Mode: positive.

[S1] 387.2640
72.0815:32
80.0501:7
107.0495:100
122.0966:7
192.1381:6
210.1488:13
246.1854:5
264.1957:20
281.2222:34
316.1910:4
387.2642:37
By mass alone: 122.0966 C8H12N+, 107.0495 C7H7O+, 80.0501 C5H6N+. CE 27.5.

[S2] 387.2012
85.0290:4 <C4H5O2+>
107.0495:100 <C7H7O+>
107.0860:4 <C8H11+>
158.0601:5
163.1118:9 <C11H15O+>
175.0867:11
207.1377:9 <C13H19O2+>
225.1401:5
238.0861:7
281.1272:4
C19H31O8+; most likely C19H30O8 as [M+H]+. No structure assigned. CE 27.5.

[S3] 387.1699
107.0495:100 <C7H7O+>
132.0444:4 <C8H6NO+>
158.0600:5 <C10H8NO+>
175.0867:11 <C10H11N2O+>
238.0860:9 <C15H12NO2+>
281.1283:5 <C17H17N2O2+>
Tentative composition C24H23N2O3+. CE 27.5.

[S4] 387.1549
121.0287:12 <C7H5O2+>
121.0650:100 <C8H9O+>
C20H23N2O6+; most likely C20H22N2O6 as [M+H]+. No structure assigned. CE 27.5.

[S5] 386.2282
83.0610:12 <C4H7N2+>
93.0452:7 <C5H5N2+>
95.0608:13 <C5H7N2+>
110.0716:100 <C5H8N3+>
156.0768:14 <C6H10N3O2+>
322.2122:16
340.2227:6
368.2176:31
386.2281:62 <precursor>
C18H32N3O6+; most likely C18H31N3O6 as [M+H]+. No structure assigned. CE 27.5.

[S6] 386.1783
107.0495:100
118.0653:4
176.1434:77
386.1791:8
Tentative formulas, best first: C22H28NO3S+, score 0.67. Top candidate: [M+H]+ of C22H27NO3S. Under C22H28NO3S+: main product ions: 176.1434 C12H18N+, 118.0653 C8H8N+, 107.0495 C7H7O+. CE 27.5.

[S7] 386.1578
55.0551:13 <C4H7+>
56.0503:7 <C3H6N+>
62.0609:21 <C2H8NO+>
67.0550:9 <C5H7+>
69.0707:6 <C5H9+>
70.0659:57 <C4H8N+>
72.0815:16 <C4H10N+>
79.0549:7 <C6H7+>
83.0611:13
83.0861:9 <C6H11+>
84.0448:9 <C4H6NO+>
84.0813:19 <C5H10N+>
86.0970:34 <C5H12N+>
88.0399:25 <C3H6NO2+>
93.0453:10
95.0607:14
97.1016:16 <C7H13+>
107.0495:58 <C7H7O+>
107.0858:7 <C8H11+>
110.0716:100
120.0810:9 <C8H10N+>
125.0963:20 <C8H13O+>
129.1025:8
133.0646:7 <C9H9O+>
145.0652:7 <C10H9O+>
153.0911:8 <C9H13O2+>
156.0769:15
157.0650:7 <C11H9O+>
159.0805:7 <C11H11O+>
189.1120:15 <C9H17O4+>
227.1276:24 <C12H19O4+>
245.1384:62 <C12H21O5+>
307.0925:12
322.2132:14
325.1047:12 <C12H22O8P+ (C2H7NO lost)>
368.2180:30
Tentative composition C14H29NO9P+. CE 27.5.

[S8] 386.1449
55.0550:8 <C4H7+>
69.0343:9 <C4H5O+>
70.0659:100 <C4H8N+>
71.0694:8
72.0815:15 <C4H10N+>
73.0655:9 <C4H9O+>
84.0449:17 <C4H6NO+>
84.0814:27 <C5H10N+>
85.0289:15 <C4H5O2+>
86.0971:23 <C5H12N+>
91.0551:8 <C7H7+>
97.0292:7 <C5H5O2+>
102.0554:8 <C4H8NO2+>
107.0495:50 <C7H7O+>
110.0717:14
117.0550:9 <C5H9O3+>
119.0496:12 <C8H7O+>
123.0444:10 <C7H7O2+>
129.1025:10
135.0442:22 <C8H7O2+>
145.0647:13 <C10H9O+>
147.0441:9 <C9H7O2+>
149.0836:45 <C9H11NO+•>
156.0775:9
160.0762:11 <C10H10NO+>
161.0598:9 <C10H9O2+>
162.0915:14 <C10H12NO+>
165.0551:8 <C9H9O3+>
175.1193:7
181.0500:6 <C9H9O4+>
184.0735:27 <C9H12O4+•>
188.0710:9 <C11H10NO2+>
206.0808:29 <C11H12NO3+>
224.0918:23 <C11H14NO4+>
368.1344:9 <C17H22NO8+ (H2O lost)>
386.1459:16 <precursor>
Tentative composition C17H24NO9+. CE 27.5.

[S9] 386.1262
57.0707:39 <C4H9+>
69.0706:35 <C5H9+>
91.0547:4 <C7H7+>
119.0857:13 <C9H11+>
128.0620:21 <C10H8+•>
129.0103:5 <C6H6ClO+>
139.0055:5 <C6H4ClN2+>
145.0646:9 <C10H9O+>
147.0803:84 <C10H11O+>
155.0603:5 <C10H7N2+>
156.0567:6 <C9H6N3+>
162.1039:47
163.0309:23 <C10H8Cl+>
175.0752:14 <C11H11O2+>
190.0987:44 <C10H12N3O+>
191.0255:9
219.0205:100 <C12H8ClO2+>
221.0364:8 <C12H10ClO2+>
231.0209:4 <C13H8ClO2+>
233.0361:21
247.0516:9
254.1296:5 <C15H16N3O+>
289.0986:31 <C18H13N2O2+ (C2H8ClNO lost)>
317.0935:22 <C16H16ClN3O2+•>
386.1261:13 <precursor>
Tentative composition C20H21ClN3O3+. CE 27.5.

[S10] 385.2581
55.0186:10 <C3H3O+>
55.0551:38 <C4H7+>
57.0344:27 <C3H5O+>
67.0550:69 <C5H7+>
69.0707:55 <C5H9+>
70.0692:12
79.0549:52 <C6H7+>
81.0706:100 <C6H9+>
83.0861:24 <C6H11+>
91.0548:39 <C7H7+>
93.0705:46 <C7H9+>
95.0496:18 <C6H7O+>
95.0860:38 <C7H11+>
97.0651:14 <C6H9O+>
97.1017:17 <C7H13+>
105.0702:23 <C8H9+>
107.0495:26 <C7H7O+>
107.0859:36 <C8H11+>
109.0650:9 <C7H9O+>
109.1015:25 <C8H13+>
117.0701:11 <C9H9+>
119.0856:17 <C9H11+>
121.0649:9 <C8H9O+>
121.1015:17 <C9H13+>
125.0963:22 <C8H13O+>
131.0856:11 <C10H11+>
133.1011:17 <C10H13+>
135.1170:12 <C10H15+>
145.1013:10 <C11H13+>
147.1167:10 <C11H15+>
149.0961:11 <C10H13O+>
149.1324:12 <C11H17+>
159.1174:13 <C12H15+>
189.1122:18 <C9H17O4+>
269.1745:10 <C15H25O4+>
275.2006:26 <C18H27O2+>
Tentative composition C21H37O6+. CE 27.5.

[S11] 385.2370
55.0551:17 <C4H7+>
67.0550:17 <C5H7+>
79.0549:21 <C6H7+>
81.0706:16 <C6H9+>
83.0861:7 <C6H11+>
91.0547:16 <C7H7+>
93.0704:11 <C7H9+>
95.0497:7 <C6H7O+>
95.0861:11 <C7H11+>
105.0701:11 <C8H9+>
107.0494:21 <C7H7O+>
107.0860:8 <C8H11+>
121.0649:6 <C8H9O+>
129.0702:11 <C10H9+>
131.0493:7 <C9H7O+>
131.0859:7 <C10H11+>
143.0856:8 <C11H11+>
145.0648:33 <C10H9O+>
155.0850:7 <C12H11+>
157.0647:11 <C11H9O+>
159.0804:9 <C11H11O+>
171.0803:12 <C12H11O+>
185.0968:6 <C13H13O+>
195.0805:7 <C14H11O+>
195.1172:7 <C15H15+>
211.1119:7 <C15H15O+>
227.1434:8 <C16H19O+>
237.1274:9 <C17H17O+>
255.1380:22 <C17H19O2+>
262.1793:8
273.1479:19
339.2333:7 <C23H31O2+ (CH2O2 lost)>
349.2157:34
367.2265:100
368.2251:18
385.2375:56 <precursor>
The ion is C24H33O4+. CE 27.5.
Possible structures for C24H34O5 [M+H-H2O]+ (probability): 8-[3-(7-carboxyheptyl)-2-benzofuran-4-yl]octanoic acid, O=C(O)CCCCCCCc1cccc2coc(CCCCCCCC(=O)O)c12, p=0.07 | 8-[1-(7-carboxyheptyl)-2-benzofuran-4-yl]octanoic acid, O=C(O)CCCCCCCc1cccc2c(CCCCCCCC(=O)O)occ12, p=0.04 | not listed, p=0.89

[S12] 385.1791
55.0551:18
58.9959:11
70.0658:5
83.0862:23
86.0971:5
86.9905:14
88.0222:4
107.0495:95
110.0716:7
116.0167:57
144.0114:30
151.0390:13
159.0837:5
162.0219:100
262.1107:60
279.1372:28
Tentative formulas, best first: C18H29N2O5S+, score 0.54. Top candidate: [M+H]+ of C18H28N2O5S. Under C18H29N2O5S+: fragments: 279.1372 C11H23N2O4S+, 262.1107 C11H20NO4S+, 162.0219 C5H8NO3S+, 159.0837 C8H15OS+, 151.0390 C8H7O3+, 144.0114 C5H6NO2S+, 116.0167 C4H6NOS+, 107.0495 C7H7O+, 88.0222 C3H6NS+, 86.9905 C3H3OS+, 86.0971 C5H12N+, 83.0862 C6H11+, 70.0658 C4H8N+, 58.9959 C2H3S+, 55.0551 C4H7+. CE 27.5.

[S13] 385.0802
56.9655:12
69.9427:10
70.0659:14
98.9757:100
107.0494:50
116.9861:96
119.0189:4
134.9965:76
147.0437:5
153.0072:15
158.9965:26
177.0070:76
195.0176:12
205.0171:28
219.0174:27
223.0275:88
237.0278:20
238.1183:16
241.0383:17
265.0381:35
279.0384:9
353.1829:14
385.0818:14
Mass differences fit C6H10O5 to 223.0275, C6H12O6 to 205.0171. By mass alone: 107.0494 C7H7O+. CE 27.5.

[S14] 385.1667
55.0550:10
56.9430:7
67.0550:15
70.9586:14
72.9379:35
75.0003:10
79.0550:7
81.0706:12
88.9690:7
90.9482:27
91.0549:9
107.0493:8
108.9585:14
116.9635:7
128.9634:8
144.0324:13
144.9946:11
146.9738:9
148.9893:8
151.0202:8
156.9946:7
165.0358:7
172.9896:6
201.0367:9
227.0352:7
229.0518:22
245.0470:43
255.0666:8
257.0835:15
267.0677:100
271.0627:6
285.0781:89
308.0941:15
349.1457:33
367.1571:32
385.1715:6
Reads as iron adduct ion (FeC18H33O5+). CE 27.5.

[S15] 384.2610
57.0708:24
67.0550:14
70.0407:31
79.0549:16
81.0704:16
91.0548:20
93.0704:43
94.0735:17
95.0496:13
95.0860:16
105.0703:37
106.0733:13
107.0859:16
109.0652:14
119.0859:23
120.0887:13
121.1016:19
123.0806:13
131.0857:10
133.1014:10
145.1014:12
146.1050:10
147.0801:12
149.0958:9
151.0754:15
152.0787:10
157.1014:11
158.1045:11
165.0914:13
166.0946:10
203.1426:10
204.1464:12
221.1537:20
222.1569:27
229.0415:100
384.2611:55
By mass alone: 157.1014 C12H13+, 145.1014 C11H13+, 133.1014 C10H13+, 131.0857 C10H11+, 123.0806 C8H11O+, 121.1016 C9H13+, 119.0859 C9H11+, 109.0652 C7H9O+, 107.0859 C8H11+, 105.0703 C8H9+, 95.0860 C7H11+, 95.0496 C6H7O+, 93.0704 C7H9+, 91.0548 C7H7+, 81.0704 C6H9+, 79.0549 C6H7+. Possible markers: 91.0548 (benzyl or tropylium). CE 27.5.

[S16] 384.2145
57.0708:13 <C4H9+>
60.0816:17 <C3H10N+>
67.0551:5 <C5H7+>
86.0971:49 <C5H12N+>
104.1074:100 <C5H14NO+>
107.0497:6 <C7H7O+>
125.0000:22 <C2H6O4P+>
184.0734:91 <C5H15NO4P+>
201.1484:5 <C11H21O3+>
366.2025:8
384.2133:16 <precursor>
Tentatively the lipid LPC 8:0 (C16H34NO7P, [M+H]+). CE 27.5.

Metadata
Source given for the study: Cucurbita moschata
MS platform: Q Exactive
Dataset: Reference metabolome of Cucurbita moschata, several tissues, redundant spectra removed
